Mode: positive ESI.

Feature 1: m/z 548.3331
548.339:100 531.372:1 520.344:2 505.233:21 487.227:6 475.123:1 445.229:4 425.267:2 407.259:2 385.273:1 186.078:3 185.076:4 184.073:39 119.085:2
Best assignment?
Tentative composition C27H51NO8P+. Confidence 0.82. Eluted at 1.4 min.
Peak assignments: 119.085: C9H11+; 184.073: C5H15NO4P+; 407.259: C20H40O6P+; 425.267: C20H42O7P+; 548.339: C27H51NO8P+ (precursor)

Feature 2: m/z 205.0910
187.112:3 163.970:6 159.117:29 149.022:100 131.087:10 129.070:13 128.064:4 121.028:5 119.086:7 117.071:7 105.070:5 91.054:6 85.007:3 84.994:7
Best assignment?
Low-mass fragments fit 159.117 C12H15+, 129.070 C10H9+. No formula scored well. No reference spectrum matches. Eluted at 1.5 min.

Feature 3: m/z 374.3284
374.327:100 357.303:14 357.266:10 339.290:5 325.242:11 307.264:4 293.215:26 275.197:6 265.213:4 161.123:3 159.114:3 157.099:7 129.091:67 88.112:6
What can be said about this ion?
Neutral losses: NH3 to 357.303. Low-mass fragments fit 88.112 C5H14N+. No formula scored well. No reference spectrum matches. Eluted at 1.5 min.

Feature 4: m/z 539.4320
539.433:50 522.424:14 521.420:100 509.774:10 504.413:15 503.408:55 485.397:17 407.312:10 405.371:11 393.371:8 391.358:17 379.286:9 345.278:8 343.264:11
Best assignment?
Tentative composition C32H59O6+. Confidence 0.77. Eluted at 1.5 min.
Structure candidates for C32H58O6 [M+H]+, most likely first: 13,20-dioxodotriacontanedioic acid, O=C(O)CCCCCCCCCCCC(=O)CCCCCCC(=O)CCCCCCCCCCCC(=O)O: 10%; not listed: 90%
Peak assignments: 379.286: C23H39O4+; 391.358: C26H47O2+; 393.371: C26H49O2+; 405.371: C27H49O2+; 485.397: C32H53O3+ (loss of 3 H2O); 503.408: C32H55O4+ (loss of 2 H2O); 521.420: C32H57O5+ (loss of H2O); 539.433: C32H59O6+ (precursor)

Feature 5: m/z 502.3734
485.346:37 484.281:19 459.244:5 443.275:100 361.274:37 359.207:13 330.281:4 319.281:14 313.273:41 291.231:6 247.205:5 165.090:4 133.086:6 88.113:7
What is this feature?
Tentative composition C27H52NO7+. Eluted at 1.5 min.

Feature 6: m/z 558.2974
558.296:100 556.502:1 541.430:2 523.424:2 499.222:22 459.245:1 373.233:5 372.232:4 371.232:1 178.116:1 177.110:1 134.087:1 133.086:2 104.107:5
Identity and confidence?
A weak lead: LPC 18:2, C26H50NO7P, [M+K]+. This ion alone may not settle the call. Confidence 0.52. Eluted at 1.5 min.
Peak assignments: 104.107: C5H14NO+; 459.245: C25H41KO3P+ (loss of CH9NO4); 499.222: C23H41KO7P+ (loss of C3H9N); 558.296: C26H50KNO7P+ (precursor)

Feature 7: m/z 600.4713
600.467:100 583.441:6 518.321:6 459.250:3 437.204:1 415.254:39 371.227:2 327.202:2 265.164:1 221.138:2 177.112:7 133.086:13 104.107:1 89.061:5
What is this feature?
Tentatively Polidocanol, CCCCCCCCCCCCOCCOCCOCCOCCOCCOCCOCCOCCOCCO or a related isomer (C30H62O10, [M+NH4]+). Class: Organooxygen compounds. Confidence 0.66. Eluted at 1.5 min.
Structure candidates for C30H62O10 [M+NH4]+, most likely first: Polidocanol, CCCCCCCCCCCCOCCOCCOCCOCCOCCOCCOCCOCCOCCO: 66%; CCCCCCCCCCC(C)OCCOCCOCCOCCOCCOCCOCCOCCOCCO (in silico): 3%; not listed: 31%
Peak assignments: 133.086: C6H13O3+; 177.112: C8H17O4+; 221.138: C10H21O5+; 371.227: C16H35O9+; 415.254: C18H39O10+; 583.441: C30H63O10+ (loss of NH3); 600.467: C30H66NO10+ (precursor)

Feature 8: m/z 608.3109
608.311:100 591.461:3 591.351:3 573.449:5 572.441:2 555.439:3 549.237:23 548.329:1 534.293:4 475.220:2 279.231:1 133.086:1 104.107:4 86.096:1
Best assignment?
Neutral losses: C3H9N to 549.237. Low-mass fragments fit 104.107 C5H14NO+. No formula scored well. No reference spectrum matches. Eluted at 1.5 min.

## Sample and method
This injection: run type: pooled QC
Study: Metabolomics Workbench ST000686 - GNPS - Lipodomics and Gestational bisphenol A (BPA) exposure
